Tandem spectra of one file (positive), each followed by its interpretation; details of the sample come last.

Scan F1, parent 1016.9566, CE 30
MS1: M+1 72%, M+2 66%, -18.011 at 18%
**Strong** 71.086 [C5H11+], 81.071 [C6H9+], 83.086 [C6H11+], 85.102 [C6H13+], 88.113, 95.086 [C7H11+], 97.102 [C7H13+], 109.102 [C8H13+], 111.117 [C8H15+], 123.117 [C9H15+], 577.519 [C37H69O4+], 605.550 [C39H73O4+], 717.675 [C47H89O4+], 743.691 [C49H91O4+]
**Weak** 121.101 [C9H13+], 135.117 [C10H15+], 137.132 [C10H17+], 239.237 [C16H31O+], 265.253 [C18H33O+], 377.378 [C26H49O+], 689.644 [C45H85O4+], 715.660 [C47H87O4+]
Interpretation: Best ion formula, uncertain: C65H126NO6+. Class: Glycerolipids. Confidence 0.83. Observed at 1790 s.

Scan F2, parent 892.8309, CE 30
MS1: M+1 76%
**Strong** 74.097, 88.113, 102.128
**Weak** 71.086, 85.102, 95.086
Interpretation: Small ions: 102.128 C6H16N+, 95.086 C7H11+, 88.113 C5H14N+, 85.102 C6H13+, 74.097 C4H12N+, 71.086 C5H11+. Formula: undetermined. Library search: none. Observed at 1793 s.

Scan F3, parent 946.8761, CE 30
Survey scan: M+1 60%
**Strong** 71.086 [C5H11+], 85.102 [C6H13+], 88.113, 102.128
**Weak** 69.049, 83.086 [C6H11+], 95.086 [C7H11+]
Interpretation: Best ion formula, uncertain: C60H116NO6+. Confidence 0.83. Observed at 1799 s.

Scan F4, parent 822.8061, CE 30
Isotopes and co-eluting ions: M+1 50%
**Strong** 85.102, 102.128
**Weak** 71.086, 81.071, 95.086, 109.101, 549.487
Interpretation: Small ions: 109.101 C8H13+, 102.128 C6H16N+, 95.086 C7H11+, 85.102 C6H13+, 81.071 C6H9+, 71.086 C5H11+. Formula: undetermined. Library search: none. Observed at 1790 s.

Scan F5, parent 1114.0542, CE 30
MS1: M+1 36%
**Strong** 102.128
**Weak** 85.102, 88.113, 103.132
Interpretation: Small ions: 102.128 C6H16N+, 88.113 C5H14N+, 85.102 C6H13+. Formula: undetermined. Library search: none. Observed at 1783 s.

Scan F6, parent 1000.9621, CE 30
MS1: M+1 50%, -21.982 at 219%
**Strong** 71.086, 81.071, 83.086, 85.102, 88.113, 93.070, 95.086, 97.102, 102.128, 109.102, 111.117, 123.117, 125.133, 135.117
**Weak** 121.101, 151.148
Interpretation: Small ions: 135.117 C10H15+, 125.133 C9H17+, 123.117 C9H15+, 121.101 C9H13+, 111.117 C8H15+, 109.102 C8H13+, 102.128 C6H16N+, 97.102 C7H13+, 95.086 C7H11+, 93.070 C7H9+, 88.113 C5H14N+, 85.102 C6H13+, 83.086 C6H11+, 81.071 C6H9+, 71.086 C5H11+. Formula: undetermined. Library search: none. Observed at 1804 s.

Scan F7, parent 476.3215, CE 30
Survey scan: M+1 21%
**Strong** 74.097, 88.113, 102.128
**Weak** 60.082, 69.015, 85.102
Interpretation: Formula candidates: C24H46NO8+, score 0.86. If C24H46NO8+: assigned ions: 102.128 C6H16N+, 88.113 C5H14N+, 85.102 C6H13+, 74.097 C4H12N+, 60.082 C3H10N+. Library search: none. Observed at 1795 s.

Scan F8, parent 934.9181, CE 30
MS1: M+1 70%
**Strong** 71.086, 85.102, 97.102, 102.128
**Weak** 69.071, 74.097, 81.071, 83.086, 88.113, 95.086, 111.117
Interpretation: Small ions: 102.128 C6H16N+, 97.102 C7H13+, 95.086 C7H11+, 88.113 C5H14N+, 85.102 C6H13+, 83.086 C6H11+, 74.097 C4H12N+, 71.086 C5H11+, 69.071 C5H9+. Formula: undetermined. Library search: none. Observed at 1804 s.

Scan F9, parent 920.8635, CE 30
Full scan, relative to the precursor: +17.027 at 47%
**Strong** 71.086 [C5H11+], 85.102 [C6H13+], 88.113, 102.128
**Weak** 74.097, 83.086 [C6H11+], 97.102 [C7H13+]
Interpretation: Best ion formula, uncertain: C58H114NO6+. Confidence 0.84. Observed at 1801 s.

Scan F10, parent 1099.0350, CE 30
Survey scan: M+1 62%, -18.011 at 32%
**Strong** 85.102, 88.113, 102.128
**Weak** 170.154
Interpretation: Small ions: 102.128 C6H16N+, 88.113 C5H14N+, 85.102 C6H13+. Formula: undetermined. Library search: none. Observed at 1786 s.

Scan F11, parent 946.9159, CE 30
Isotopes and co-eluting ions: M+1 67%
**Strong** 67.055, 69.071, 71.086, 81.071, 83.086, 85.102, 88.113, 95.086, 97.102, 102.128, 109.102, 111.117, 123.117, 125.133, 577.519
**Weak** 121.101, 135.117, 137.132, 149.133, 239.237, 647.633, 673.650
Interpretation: Small ions: 137.132 C10H17+, 135.117 C10H15+, 125.133 C9H17+, 123.117 C9H15+, 121.101 C9H13+, 111.117 C8H15+, 109.102 C8H13+, 102.128 C6H16N+, 97.102 C7H13+, 95.086 C7H11+, 88.113 C5H14N+, 85.102 C6H13+, 83.086 C6H11+, 81.071 C6H9+, 71.086 C5H11+, 69.071 C5H9+, 67.055 C5H7+. Formula: undetermined. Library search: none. Observed at 1783 s.

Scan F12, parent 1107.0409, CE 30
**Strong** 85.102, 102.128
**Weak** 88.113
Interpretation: Small ions: 102.128 C6H16N+, 88.113 C5H14N+, 85.102 C6H13+. Formula: undetermined. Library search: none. Observed at 1781 s.

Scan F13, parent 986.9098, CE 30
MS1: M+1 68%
**Strong** 85.102 [C6H13+], 102.128
**Weak** 88.113
Interpretation: Best ion formula, uncertain: C63H120NO6+. Class: Glycerolipids. Confidence 0.83. Observed at 1801 s.

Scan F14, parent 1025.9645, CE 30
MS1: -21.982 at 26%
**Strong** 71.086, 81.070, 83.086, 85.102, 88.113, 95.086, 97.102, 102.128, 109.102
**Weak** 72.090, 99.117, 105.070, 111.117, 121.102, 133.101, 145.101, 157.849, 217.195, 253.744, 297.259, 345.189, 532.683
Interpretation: Small ions: 145.101 C11H13+, 133.101 C10H13+, 121.102 C9H13+, 111.117 C8H15+, 109.102 C8H13+, 105.070 C8H9+, 102.128 C6H16N+, 99.117 C7H15+, 97.102 C7H13+, 95.086 C7H11+, 88.113 C5H14N+, 85.102 C6H13+, 83.086 C6H11+, 81.070 C6H9+, 71.086 C5H11+. Formula: undetermined. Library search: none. Observed at 1795 s.

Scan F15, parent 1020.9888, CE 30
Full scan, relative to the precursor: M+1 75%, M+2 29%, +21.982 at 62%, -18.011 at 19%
**Strong** 88.113, 102.128
**Weak** 85.102 [C6H13+]
Interpretation: Best ion formula, uncertain: C65H130NO6+. Confidence 0.86. Observed at 1797 s.

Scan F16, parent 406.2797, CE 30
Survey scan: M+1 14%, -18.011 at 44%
**Strong** 60.082 [C3H10N+], 88.113 [C5H14N+], 102.128 [C6H16N+]
**Weak** 74.097 [C4H12N+], 85.102 [C6H13+]
Interpretation: Best ion formula, uncertain: C20H40NO7+. Another ion of the same compound would help confirm this. Confidence 0.63. Observed at 1784 s.

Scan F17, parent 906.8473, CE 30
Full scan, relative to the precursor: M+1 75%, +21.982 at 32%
**Strong** 74.097, 85.102 [C6H13+], 88.113, 102.128
**Weak** 71.086 [C5H11+], 81.070 [C6H9+], 83.086 [C6H11+], 95.086 [C7H11+]
Interpretation: Best ion formula, uncertain: C57H112NO6+. Class: Glycerolipids. Confidence 0.84. Observed at 1799 s.

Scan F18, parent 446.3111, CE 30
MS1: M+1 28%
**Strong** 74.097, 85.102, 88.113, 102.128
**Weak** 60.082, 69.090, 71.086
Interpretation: Formula candidates: C23H44NO7+, score 0.89. If C23H44NO7+: assigned ions: 102.128 C6H16N+, 88.113 C5H14N+, 85.102 C6H13+, 74.097 C4H12N+, 71.086 C5H11+, 60.082 C3H10N+. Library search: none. Observed at 1786 s.

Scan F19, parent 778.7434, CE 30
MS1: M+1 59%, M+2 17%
**Strong** 71.086 [C5H11+], 81.071 [C6H9+], 83.086 [C6H11+], 95.086 [C7H11+], 97.102 [C7H13+], 109.102 [C8H13+], 111.117 [C8H15+], 121.101 [C9H13+], 123.117 [C9H15+], 135.117 [C10H15+], 147.117 [C11H15+], 149.133 [C11H17+], 161.132 [C12H17+], 175.148 [C13H19+], 189.164 [C14H21+], 203.180 [C15H23+], 215.179 [C16H23+], 243.211 [C18H27+], 259.242 [C19H31+], 287.273 [C21H35+], 369.351 [C27H45+]
**Weak** 133.101 [C10H13+]
Interpretation: Tentatively the lipid CE 26:2 (C53H92O2, [M+NH4]+). Confidence 0.52. Observed at 1803 s.

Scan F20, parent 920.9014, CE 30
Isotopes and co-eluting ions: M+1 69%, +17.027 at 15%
**Strong** 67.055 [C5H7+], 69.071 [C5H9+], 71.086 [C5H11+], 81.071 [C6H9+], 83.086 [C6H11+], 85.102 [C6H13+], 88.113, 95.086 [C7H11+], 97.102 [C7H13+], 102.128, 109.102 [C8H13+], 111.117 [C8H15+], 123.117 [C9H15+], 125.133 [C9H17+], 551.504 [C35H67O4+], 647.633 [C43H83O3+]
**Weak** 99.117 [C7H15+], 137.133 [C10H17+], 239.237 [C16H31O+]
Interpretation: Best ion formula, uncertain: C59H118NO5+. Confidence 0.58. Observed at 1790 s.

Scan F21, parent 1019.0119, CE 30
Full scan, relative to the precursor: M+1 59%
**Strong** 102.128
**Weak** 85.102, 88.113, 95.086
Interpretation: Small ions: 102.128 C6H16N+, 85.102 C6H13+. Formula: undetermined. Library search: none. Observed at 1804 s.

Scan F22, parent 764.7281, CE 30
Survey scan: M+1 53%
**Strong** 71.086 [C5H11+], 81.070 [C6H9+], 83.086 [C6H11+], 95.086 [C7H11+], 97.102 [C7H13+], 102.128, 109.102 [C8H13+], 111.117 [C8H15+], 121.101 [C9H13+], 123.117 [C9H15+], 135.117 [C10H15+], 147.117 [C11H15+], 149.133 [C11H17+], 161.132 [C12H17+], 175.148 [C13H19+], 189.164 [C14H21+], 203.179 [C15H23+], 215.179 [C16H23+], 229.195 [C17H25+], 243.211 [C18H27+], 259.242 [C19H31+], 369.351 [C27H45+]
Interpretation: Best ion formula, uncertain: C52H94NO2+. Confidence 0.70. Observed at 1786 s.

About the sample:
Source: Homo sapiens
Acquired on: Thermo Q Exactive Orbitrap
Preparation in this study: Cells scraped, lipids extracted with methanol/MTBE/water, upper phase dried; reversed-phase C18 LC on Thermo Q Exactive Orbitrap with positive/negative polarity switching.
Run details: material: pancreatic cancer cells; extract: methanol/MTBE/water lipid extraction (upper MTBE phase); strain: MiaPaCa-2; chromatography: Reversed phase; Cadenza CD-C18 HPLC column (3.0 μm) 2.0 mm i.d. x 150 mm length (Imtakt, CD025)
Data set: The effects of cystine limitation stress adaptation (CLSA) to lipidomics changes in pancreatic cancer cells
